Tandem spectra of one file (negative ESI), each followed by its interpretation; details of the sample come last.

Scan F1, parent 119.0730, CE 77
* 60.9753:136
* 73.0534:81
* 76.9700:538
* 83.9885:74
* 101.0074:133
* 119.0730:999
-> Likely inorganic or metal-containing ion. This scan alone may not settle the call. The spectrum may be mixed. Elutes at 527 s.

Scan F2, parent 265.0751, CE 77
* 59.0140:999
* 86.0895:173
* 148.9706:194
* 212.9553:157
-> C10H17O6S-; most likely C10H18O6S as [M-H]-. No structure assigned. This scan alone may not settle the call. Elutes at 528 s.
Fragment ions: 59.0140 = C2H3O2-

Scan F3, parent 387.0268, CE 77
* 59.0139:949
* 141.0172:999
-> Probably not a sample metabolite as such: salt cluster ion, C10H15O10Na4-. Elutes at 529 s.

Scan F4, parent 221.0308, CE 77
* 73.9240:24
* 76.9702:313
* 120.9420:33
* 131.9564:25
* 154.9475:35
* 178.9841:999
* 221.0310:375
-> Likely inorganic or metal-containing ion. Elutes at 529 s.

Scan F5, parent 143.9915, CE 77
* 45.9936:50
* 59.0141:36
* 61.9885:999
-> Probably not a sample metabolite as such: salt cluster ion, C2H3NO5Na-. Elutes at 529 s.

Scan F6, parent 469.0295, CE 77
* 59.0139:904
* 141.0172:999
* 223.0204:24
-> Probably not a sample metabolite as such: salt cluster ion, C12H18O12Na5-. Elutes at 529 s.

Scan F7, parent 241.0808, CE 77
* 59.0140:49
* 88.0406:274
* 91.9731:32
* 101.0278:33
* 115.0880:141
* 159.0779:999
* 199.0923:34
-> No confident formula. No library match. Elutes at 529 s.

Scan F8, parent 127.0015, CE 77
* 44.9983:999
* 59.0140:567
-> Probably not a sample metabolite as such: salt cluster ion, C3H4O4Na-. Elutes at 530 s.

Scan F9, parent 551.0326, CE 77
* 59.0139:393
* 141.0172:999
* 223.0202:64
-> Probably not a sample metabolite as such: salt cluster ion, C14H21O14Na6-. Elutes at 530 s.

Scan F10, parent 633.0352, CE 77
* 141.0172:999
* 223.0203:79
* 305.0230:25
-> Probably not a sample metabolite as such: salt cluster ion, C16H24O16Na7-. Elutes at 530 s.

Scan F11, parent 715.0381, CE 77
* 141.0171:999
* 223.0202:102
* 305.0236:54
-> Probably not a sample metabolite as such: salt cluster ion, C18H27O18Na8-. Elutes at 530 s.

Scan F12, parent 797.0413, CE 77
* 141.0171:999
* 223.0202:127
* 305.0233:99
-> Probably not a sample metabolite as such: salt cluster ion, C20H30O20Na9-. Elutes at 530 s.

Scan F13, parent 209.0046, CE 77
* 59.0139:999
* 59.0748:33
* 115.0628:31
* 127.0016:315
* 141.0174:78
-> Probably not a sample metabolite as such: salt cluster ion, C5H7O6Na2-. Elutes at 531 s.

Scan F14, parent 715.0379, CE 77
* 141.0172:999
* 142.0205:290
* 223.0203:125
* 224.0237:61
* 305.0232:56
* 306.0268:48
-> Probably not a sample metabolite as such: salt cluster ion, C18H27O18Na8-. Elutes at 531 s.

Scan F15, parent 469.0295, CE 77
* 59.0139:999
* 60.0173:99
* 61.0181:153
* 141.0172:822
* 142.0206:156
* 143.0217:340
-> Probably not a sample metabolite as such: salt cluster ion, C12H18O12Na5-. Elutes at 531 s.

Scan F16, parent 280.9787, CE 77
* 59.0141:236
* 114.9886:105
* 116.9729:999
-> Probably not a sample metabolite as such: salt cluster ion, C6H9O6ClNa3-. Elutes at 531 s.

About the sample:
Source: Escherichia coli
MS platform: Thermo Orbitrap Exploris 240
Strain: clinical isolate
Time: 2 h
Dose: 4x MIC
Material: bacterial cell pellet
Dataset: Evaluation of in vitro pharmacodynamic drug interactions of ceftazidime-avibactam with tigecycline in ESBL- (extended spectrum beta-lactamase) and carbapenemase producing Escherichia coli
